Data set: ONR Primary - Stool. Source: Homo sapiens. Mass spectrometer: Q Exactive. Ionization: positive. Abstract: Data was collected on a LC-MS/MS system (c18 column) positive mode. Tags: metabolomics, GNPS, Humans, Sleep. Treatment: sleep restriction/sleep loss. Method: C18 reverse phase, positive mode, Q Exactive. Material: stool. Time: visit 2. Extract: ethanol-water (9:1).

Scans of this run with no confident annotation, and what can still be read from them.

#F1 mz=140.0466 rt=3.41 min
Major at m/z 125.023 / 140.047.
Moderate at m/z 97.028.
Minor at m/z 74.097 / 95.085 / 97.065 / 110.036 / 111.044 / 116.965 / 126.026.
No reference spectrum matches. Ranked ion formulas (unconfirmed): C3H11NO3P+ (62% of fragment height). Small ions: 125.023 C6H5O3+, 97.028 C5H5O2+.

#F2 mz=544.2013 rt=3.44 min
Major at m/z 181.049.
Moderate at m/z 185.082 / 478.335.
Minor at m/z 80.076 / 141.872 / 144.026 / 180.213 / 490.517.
Ion C24H34NO13+, likely [M+NH4]+ of C24H30O13; structure open. Confidence 0.85.
Candidates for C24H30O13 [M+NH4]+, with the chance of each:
COc1cc(C(=O)OCC2OC(Oc3cc(OC)c(OC)c(OC)c3)C(O)C(O)C2O)cc(OC)c1O 0.34
none of these 0.66
Fragment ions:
185.082: C9H13O4+
181.049: C9H9O4+

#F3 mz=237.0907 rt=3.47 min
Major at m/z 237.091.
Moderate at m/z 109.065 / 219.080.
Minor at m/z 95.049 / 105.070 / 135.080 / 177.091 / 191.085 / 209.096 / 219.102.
The ion is C16H13O2+.

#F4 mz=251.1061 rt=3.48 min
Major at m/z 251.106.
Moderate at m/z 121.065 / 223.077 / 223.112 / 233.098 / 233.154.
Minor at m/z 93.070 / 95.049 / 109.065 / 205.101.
The ion is C17H15O2+.

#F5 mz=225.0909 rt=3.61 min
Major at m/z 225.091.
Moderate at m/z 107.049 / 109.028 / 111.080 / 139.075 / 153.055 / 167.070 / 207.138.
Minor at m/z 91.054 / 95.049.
Ion C15H13O2+, likely [M+H]+ of C15H12O2; structure open.

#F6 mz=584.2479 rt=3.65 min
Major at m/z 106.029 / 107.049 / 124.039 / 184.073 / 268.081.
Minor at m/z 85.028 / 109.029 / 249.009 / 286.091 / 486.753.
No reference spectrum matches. Ranked ion formulas (unconfirmed): C31H38NO10+ (78% of fragment height). If C31H38NO10+: peaks explained: 286.091 C12H16NO7+, 268.081 C12H14NO6+, 124.039 C6H6NO2+, 109.029 C6H5O2+, 107.049 C7H7O+, 106.029 C6H4NO+, 85.028 C4H5O2+.

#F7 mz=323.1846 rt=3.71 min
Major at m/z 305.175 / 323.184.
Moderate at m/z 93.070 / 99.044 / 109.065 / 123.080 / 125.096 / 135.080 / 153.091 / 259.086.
The ion is C18H27O5+. A better scan would help confirm this. Confidence 0.96.
Fragment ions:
323.184: precursor
305.175: C18H25O4+ (loss of H2O)
153.091: C9H13O2+ (loss of C9H14O3)
135.080: C9H11O+ (loss of C9H16O4)
125.096: C8H13O+ (loss of C10H14O4)
123.080: C8H11O+
109.065: C7H9O+
99.044: C5H7O2+
93.070: C7H9+

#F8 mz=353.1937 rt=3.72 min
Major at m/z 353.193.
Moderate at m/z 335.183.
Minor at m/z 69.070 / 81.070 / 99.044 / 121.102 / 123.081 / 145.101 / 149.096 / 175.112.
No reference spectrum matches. Formula: undetermined. Mass differences fit H2O to 335.183. Small ions: 149.096 C10H13O+, 145.101 C11H13+, 123.081 C8H11O+, 99.044 C5H7O2+, 81.070 C6H9+, 69.070 C5H9+.
